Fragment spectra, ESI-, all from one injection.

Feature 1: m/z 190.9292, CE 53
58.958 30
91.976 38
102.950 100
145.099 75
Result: Reads as inorganic or metal-containing ion. It comes off at 1016 s.

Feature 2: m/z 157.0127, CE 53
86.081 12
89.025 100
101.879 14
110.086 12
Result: Best ion formula, uncertain: C5H2N4NaO-. This ion alone may not settle the call. Much of the strong signal is not assigned to this ion. It comes off at 1007 s.

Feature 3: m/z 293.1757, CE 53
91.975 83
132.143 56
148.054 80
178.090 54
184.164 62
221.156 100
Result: The ion is C17H25O4-. This scan alone may not settle the call. Much of the strong signal is not assigned to this ion. It comes off at 1017 s.

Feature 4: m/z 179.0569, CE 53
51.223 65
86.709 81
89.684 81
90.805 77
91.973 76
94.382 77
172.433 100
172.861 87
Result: The ion is C7H7N4O2-. Possibly formed in the source. Much of the strong signal is not assigned to this ion. It comes off at 1006 s.

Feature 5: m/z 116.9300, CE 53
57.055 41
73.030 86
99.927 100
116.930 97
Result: Reads as inorganic or metal-containing ion. This scan alone may not settle the call. The spectrum may be mixed. It comes off at 1004 s.

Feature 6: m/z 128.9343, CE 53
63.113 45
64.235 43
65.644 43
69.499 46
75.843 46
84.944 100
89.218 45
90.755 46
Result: Reads as inorganic or metal-containing ion. This scan alone may not settle the call. The spectrum may be mixed. It comes off at 996 s.

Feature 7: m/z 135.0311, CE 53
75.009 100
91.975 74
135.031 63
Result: Best ion formula, uncertain: C5H3N4O-. This scan alone may not settle the call. It comes off at 1010 s.

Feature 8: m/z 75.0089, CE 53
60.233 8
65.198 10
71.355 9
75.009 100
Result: The ion is C2H3O3-. This scan alone may not settle the call. It comes off at 1023 s.

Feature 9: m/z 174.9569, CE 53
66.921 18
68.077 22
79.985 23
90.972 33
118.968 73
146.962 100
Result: Probably not a sample metabolite as such: calcium adduct ion, CaC3H3O6-. It comes off at 1000 s.

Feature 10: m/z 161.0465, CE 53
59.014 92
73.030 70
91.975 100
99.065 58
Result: Best ion formula, uncertain: C7H5N4O-. Much of the strong signal is not assigned to this ion. It comes off at 1013 s.

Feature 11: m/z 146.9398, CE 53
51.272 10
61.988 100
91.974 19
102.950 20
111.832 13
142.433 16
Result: Reads as inorganic or metal-containing ion. This scan alone may not settle the call. It comes off at 1000 s.

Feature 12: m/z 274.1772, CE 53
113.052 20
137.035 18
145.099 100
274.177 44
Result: Best ion formula, uncertain: C12H24N3O4-. This scan alone may not settle the call. It comes off at 1017 s.
Assigned peaks: 145.099: C6H13N2O2- loss of C6H11NO2; 274.177: C12H24N3O4- (precursor)

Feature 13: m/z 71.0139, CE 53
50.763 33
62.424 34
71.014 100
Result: Best ion formula, uncertain: C3H3O2-. This ion alone may not settle the call. It comes off at 1003 s.

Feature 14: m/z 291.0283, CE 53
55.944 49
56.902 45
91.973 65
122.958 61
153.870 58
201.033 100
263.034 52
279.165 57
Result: Reads as inorganic or metal-containing ion. It comes off at 1013 s.

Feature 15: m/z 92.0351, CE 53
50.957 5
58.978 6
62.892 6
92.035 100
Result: Best ion formula, uncertain: C2H6NO3-. It comes off at 1023 s.

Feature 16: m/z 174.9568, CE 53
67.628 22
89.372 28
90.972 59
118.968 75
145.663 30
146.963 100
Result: Probably not a sample metabolite as such: calcium adduct ion, CaC3H3O6-. It comes off at 1023 s.

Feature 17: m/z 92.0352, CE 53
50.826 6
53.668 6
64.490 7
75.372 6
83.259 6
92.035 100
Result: Best ion formula, uncertain: C2H6NO3-. This scan alone may not settle the call. It comes off at 1000 s.

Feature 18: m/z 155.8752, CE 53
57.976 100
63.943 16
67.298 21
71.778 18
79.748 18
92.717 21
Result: Reads as inorganic or metal-containing ion. This scan alone may not settle the call. It comes off at 1010 s.

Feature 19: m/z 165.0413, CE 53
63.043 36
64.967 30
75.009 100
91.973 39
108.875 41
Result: Best ion formula, uncertain: C6H5N4O2-. Much of the strong signal is not assigned to this ion. It comes off at 1020 s.

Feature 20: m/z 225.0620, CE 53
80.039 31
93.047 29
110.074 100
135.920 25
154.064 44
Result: Best ion formula, uncertain: C8H9N4O4-. This ion alone may not settle the call. It comes off at 1010 s.

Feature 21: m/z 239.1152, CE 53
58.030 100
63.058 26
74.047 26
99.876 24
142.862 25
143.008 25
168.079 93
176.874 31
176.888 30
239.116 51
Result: Tentatively Anserine, Cn1cncc1CC(NC(=O)CCN)C(=O)O (C10H16N4O3, [M-H]-). It comes off at 1026 s.
Chance of each structure for C10H16N4O3 [M-H]-: Anserine, Cn1cncc1CC(NC(=O)CCN)C(=O)O (64%); other (36%)
Assigned peaks: 58.030: C2H4NO- loss of C8H11N3O2; 168.079: C7H10N3O2- loss of C3H5NO; 239.116: C10H15N4O3- (precursor)

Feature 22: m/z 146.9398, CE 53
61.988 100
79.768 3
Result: Reads as inorganic or metal-containing ion. This scan alone may not settle the call. The spectrum may be mixed. It comes off at 1023 s.

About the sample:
Organism or sample type: Rattus norvegicus
Acquired on: Thermo Q Exactive Orbitrap
Run details: treatment: vehicle (saline); health: chronic social isolation (depression model); time: 3 weeks treatment; material: serum; group: Chronic social isolation; chromatography: HILIC; SeQuant ZIC-HILIC (150 x 2.1mm,5um)
Study: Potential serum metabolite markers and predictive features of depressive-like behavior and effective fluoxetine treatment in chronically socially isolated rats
